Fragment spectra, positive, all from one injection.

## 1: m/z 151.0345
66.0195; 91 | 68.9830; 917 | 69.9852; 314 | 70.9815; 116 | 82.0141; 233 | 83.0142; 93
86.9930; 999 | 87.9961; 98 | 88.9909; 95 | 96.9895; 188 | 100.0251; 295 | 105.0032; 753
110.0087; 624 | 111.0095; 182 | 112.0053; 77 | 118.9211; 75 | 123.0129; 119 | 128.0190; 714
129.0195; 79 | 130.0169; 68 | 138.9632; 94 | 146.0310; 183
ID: Probably not a sample metabolite as such: magnesium adduct ion, MgC5H7N2O2+. Observed at 0.2 min.

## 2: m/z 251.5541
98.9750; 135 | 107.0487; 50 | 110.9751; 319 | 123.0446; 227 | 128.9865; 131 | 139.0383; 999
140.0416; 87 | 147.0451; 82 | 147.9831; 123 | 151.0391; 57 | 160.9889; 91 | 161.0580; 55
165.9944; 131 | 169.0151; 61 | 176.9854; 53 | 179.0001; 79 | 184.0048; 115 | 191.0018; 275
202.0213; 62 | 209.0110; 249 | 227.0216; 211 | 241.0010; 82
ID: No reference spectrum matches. Formula: undetermined. Observed at 2.1 min.

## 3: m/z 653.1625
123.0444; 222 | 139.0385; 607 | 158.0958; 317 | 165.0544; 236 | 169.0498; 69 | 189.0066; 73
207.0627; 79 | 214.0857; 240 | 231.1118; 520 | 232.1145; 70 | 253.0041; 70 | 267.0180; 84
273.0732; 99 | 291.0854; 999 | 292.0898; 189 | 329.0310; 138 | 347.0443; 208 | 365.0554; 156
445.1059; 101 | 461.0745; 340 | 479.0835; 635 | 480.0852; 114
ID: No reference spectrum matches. Formula: undetermined. Fragments with one fitting formula: 158.0958 C11H12N+, 139.0385 C7H7O3+. Observed at 2.4 min.

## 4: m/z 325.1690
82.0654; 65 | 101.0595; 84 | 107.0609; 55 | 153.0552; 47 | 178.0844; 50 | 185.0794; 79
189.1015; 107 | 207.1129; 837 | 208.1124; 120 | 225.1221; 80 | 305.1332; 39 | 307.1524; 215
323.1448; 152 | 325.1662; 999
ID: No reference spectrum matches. Formula: undetermined. Fragments with one fitting formula: 101.0595 C5H9O2+, 82.0654 C5H8N+. Observed at 2.9 min.

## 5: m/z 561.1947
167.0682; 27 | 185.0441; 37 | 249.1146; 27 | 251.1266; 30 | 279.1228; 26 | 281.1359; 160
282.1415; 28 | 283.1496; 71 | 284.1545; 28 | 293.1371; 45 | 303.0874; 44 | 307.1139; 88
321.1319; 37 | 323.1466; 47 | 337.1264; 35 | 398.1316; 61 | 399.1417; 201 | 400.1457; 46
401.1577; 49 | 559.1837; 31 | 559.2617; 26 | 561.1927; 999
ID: Ion formula probably C26H34NaO12+. A better scan would help confirm this. Observed at 3.5 min.

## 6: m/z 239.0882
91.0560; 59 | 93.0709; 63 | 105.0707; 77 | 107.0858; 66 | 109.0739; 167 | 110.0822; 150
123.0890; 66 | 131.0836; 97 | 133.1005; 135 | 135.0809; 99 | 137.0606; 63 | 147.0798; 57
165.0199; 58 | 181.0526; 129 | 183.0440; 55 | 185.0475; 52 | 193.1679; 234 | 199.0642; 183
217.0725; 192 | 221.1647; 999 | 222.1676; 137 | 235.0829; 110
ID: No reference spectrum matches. Formula: undetermined. Fragments with one fitting formula: 107.0858 C8H11+. Observed at 3.7 min.

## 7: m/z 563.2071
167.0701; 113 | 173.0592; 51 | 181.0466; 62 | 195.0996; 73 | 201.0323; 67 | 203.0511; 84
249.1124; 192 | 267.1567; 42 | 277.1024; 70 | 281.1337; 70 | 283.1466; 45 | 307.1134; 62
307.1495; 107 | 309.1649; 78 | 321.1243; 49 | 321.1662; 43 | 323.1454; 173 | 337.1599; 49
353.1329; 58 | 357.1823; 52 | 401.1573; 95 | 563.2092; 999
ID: Ion formula probably C26H36NaO12+. A better scan would help confirm this. Observed at 3.7 min.

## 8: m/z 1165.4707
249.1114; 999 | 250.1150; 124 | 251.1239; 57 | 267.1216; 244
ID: [2M+H]+ of C28H38O13; probably Lyoniresinol 9'-glucoside, COc1cc(C2c3c(cc(OC)c(O)c3OC)CC(CO)C2COC2OC(CO)C(O)C(O)C2O)cc(OC)c1O or a near isomer. Another ion of the same compound would help confirm this. Observed at 3.7 min.

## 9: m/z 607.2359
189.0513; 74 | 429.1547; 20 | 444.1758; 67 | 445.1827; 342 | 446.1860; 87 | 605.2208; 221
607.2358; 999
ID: Ion C28H40NaO13+, likely [M+Na]+ of C28H40O13; structure open. A better scan would help confirm this. Observed at 3.7 min.
Ranked candidates for C28H40O13 [M+Na]+: COc1cc(CC(CO)C(CO)Cc2cc(OC)c(OC3OC(CO)C(O)C(O)C3O)c(OC)c2)cc(OC)c1O 33% | COc1cc(CC(CO)C(COC2OC(CO)C(O)C(O)C2O)Cc2cc(OC)c(O)c(OC)c2)cc(OC)c1O 15% | COCC(Cc1cc(OC)c(O)c(OC)c1)C(COC1OC(CO)C(O)C(O)C1O)Cc1cc(O)c(O)c(OC)c1 3% | not listed 49%

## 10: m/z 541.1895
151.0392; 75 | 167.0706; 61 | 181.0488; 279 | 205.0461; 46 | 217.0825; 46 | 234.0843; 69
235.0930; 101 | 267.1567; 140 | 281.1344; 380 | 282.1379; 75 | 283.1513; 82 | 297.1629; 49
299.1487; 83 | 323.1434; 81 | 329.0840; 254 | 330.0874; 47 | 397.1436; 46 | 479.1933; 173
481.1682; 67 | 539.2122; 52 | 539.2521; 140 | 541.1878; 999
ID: Ion formula probably C23H34NaO13+. A better scan would help confirm this. Observed at 3.8 min.

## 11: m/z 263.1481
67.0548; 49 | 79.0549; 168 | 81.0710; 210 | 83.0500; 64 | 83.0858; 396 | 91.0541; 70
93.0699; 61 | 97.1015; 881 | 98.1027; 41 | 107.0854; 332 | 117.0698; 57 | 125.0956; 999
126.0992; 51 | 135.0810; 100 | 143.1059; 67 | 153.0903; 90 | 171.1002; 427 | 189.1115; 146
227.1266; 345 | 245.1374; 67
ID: Fragment formulas: 171.1002 C9H15O3+, 125.0956 C8H13O+, 97.1015 C7H13+, 83.0858 C6H11+. Likely the lipid MG 9:1;O2 (C12H22O6, [M+H]+). Observed at 4.0 min.

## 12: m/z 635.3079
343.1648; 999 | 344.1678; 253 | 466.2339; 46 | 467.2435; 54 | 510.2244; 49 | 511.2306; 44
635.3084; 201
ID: Ion formula probably C34H43N4O8+. A better scan would help confirm this. Observed at 4.4 min.

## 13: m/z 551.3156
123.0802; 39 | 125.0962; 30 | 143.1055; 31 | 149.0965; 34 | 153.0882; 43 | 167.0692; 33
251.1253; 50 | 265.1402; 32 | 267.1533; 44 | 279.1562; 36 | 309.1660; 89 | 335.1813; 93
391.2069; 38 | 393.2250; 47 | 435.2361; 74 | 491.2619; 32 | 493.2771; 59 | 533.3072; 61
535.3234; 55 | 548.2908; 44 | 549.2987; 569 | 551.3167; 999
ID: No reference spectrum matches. Formula: undetermined. Fragments with one fitting formula: 125.0962 C8H13O+, 123.0802 C8H11O+. Observed at 4.9 min.

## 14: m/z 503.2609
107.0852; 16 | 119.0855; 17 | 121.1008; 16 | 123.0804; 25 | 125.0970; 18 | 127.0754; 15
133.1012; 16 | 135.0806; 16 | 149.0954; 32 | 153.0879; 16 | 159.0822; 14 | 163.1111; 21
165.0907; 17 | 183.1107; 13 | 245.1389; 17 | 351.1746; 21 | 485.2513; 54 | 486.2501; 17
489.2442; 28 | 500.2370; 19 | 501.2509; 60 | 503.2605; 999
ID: Fragments: 489.2442 C25H38NaO8+, 485.2513 C26H38NaO7+, 149.0954 C10H13O+. Ion formula probably C26H40NaO8+. Observed at 4.9 min.

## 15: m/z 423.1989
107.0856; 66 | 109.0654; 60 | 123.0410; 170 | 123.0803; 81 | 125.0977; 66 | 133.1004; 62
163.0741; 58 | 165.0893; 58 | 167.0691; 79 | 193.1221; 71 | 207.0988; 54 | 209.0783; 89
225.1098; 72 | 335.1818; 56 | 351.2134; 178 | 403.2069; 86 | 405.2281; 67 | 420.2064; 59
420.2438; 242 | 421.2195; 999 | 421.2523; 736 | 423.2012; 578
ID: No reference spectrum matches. Formula: undetermined. Fragments with one fitting formula: 133.1004 C10H13+, 123.0803 C8H11O+, 107.0856 C8H11+. Observed at 5.0 min.

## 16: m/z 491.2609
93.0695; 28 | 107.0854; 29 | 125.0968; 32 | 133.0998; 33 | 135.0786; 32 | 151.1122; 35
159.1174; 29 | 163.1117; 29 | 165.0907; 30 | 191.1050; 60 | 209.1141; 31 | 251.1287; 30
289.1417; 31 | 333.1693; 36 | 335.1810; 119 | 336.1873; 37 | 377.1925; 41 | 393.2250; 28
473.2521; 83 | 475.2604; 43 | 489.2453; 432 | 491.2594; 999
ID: Main product ions: 377.1925 C19H30NaO6+, 335.1810 C17H28NaO5+. Ion formula probably C25H40NaO8+. Observed at 5.1 min.

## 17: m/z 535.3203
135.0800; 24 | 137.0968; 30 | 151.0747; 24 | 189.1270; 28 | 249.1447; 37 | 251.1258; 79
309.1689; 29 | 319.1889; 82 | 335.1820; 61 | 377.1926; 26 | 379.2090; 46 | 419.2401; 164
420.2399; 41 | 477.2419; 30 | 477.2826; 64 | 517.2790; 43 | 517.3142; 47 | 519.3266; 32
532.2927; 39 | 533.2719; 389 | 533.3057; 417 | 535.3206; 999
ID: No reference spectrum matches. Formula: undetermined. Fragments with one fitting formula: 135.0800 C9H11O+. Observed at 5.1 min.

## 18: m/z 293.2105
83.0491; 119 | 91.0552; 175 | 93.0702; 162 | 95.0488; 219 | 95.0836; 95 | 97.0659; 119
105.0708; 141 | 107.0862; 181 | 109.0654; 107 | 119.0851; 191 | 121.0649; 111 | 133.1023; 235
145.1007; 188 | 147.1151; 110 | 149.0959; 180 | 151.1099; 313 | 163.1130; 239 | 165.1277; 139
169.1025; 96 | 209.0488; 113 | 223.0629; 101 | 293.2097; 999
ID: Main product ions: 149.0959 C10H13O+, 145.1007 C11H13+, 119.0851 C9H11+, 107.0862 C8H11+, 95.0488 C6H7O+, 93.0702 C7H9+. Composition C18H29O3+; not identified further. Observed at 5.6 min.

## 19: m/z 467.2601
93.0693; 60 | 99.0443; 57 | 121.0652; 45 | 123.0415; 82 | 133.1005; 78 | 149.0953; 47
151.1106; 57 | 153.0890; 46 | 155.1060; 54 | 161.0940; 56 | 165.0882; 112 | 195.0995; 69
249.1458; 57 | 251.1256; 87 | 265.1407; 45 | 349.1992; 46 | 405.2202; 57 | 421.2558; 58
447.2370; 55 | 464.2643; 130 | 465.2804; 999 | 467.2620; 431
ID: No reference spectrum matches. Formula: undetermined. Fragments with one fitting formula: 155.1060 C9H15O2+, 133.1005 C10H13+, 99.0443 C5H7O2+, 93.0693 C7H9+. Observed at 5.6 min.

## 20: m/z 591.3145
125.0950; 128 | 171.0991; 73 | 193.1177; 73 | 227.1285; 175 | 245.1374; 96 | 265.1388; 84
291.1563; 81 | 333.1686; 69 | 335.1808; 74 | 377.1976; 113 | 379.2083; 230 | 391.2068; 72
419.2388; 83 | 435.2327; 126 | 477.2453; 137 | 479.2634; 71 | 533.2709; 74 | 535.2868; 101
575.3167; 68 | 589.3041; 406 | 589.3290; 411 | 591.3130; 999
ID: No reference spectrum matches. Formula: undetermined. Observed at 5.6 min.

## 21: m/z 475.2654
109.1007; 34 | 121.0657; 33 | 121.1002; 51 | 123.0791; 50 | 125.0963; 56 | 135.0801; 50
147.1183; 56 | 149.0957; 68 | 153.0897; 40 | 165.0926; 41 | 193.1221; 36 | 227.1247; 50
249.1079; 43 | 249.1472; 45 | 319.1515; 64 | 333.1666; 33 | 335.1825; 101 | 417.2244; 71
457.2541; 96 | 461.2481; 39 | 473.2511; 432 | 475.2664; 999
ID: Fragment formulas: 457.2541 C25H38NaO6+, 335.1825 C17H28NaO5+, 319.1515 C16H24NaO5+, 149.0957 C10H13O+, 125.0963 C8H13O+, 121.1002 C9H13+. Ion formula probably C25H40NaO7+. Observed at 5.6 min.

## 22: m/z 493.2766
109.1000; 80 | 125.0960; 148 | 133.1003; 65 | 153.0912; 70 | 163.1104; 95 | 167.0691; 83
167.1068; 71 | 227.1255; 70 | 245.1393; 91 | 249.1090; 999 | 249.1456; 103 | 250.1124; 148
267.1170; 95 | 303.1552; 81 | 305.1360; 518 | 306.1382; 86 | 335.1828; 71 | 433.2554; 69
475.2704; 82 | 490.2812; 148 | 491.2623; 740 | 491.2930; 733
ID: Assigned ions: 305.1360 C15H22NaO5+, 249.1456 C13H22NaO3+, 249.1090 C12H18NaO4+, 167.0691 C9H11O3+, 163.1104 C11H15O+, 125.0960 C8H13O+. Ion formula probably C25H42NaO8+. Observed at 5.8 min.

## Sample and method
Organism: Homo sapiens
MS platform: maXis
Preparation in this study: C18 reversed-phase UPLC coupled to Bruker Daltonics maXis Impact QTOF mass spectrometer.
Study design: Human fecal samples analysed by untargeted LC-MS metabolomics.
Material: feces
Method: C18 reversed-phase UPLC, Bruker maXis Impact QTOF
Project: ONR - Human- QTOF
